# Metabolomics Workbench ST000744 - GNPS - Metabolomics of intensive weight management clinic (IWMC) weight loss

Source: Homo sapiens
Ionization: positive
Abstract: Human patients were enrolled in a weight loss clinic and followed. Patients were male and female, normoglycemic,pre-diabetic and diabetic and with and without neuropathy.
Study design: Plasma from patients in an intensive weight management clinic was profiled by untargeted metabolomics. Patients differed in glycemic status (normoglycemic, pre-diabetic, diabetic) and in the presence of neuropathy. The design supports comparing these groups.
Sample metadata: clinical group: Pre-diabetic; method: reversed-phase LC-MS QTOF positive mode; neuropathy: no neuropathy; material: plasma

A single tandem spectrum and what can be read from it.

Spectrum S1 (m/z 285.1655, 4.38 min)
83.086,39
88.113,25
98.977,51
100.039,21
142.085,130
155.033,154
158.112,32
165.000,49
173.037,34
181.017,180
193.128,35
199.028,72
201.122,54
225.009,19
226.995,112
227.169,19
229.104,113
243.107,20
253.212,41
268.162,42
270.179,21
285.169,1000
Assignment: Fragments with one fitting formula: 88.113 C5H14N+, 83.086 C6H11+.
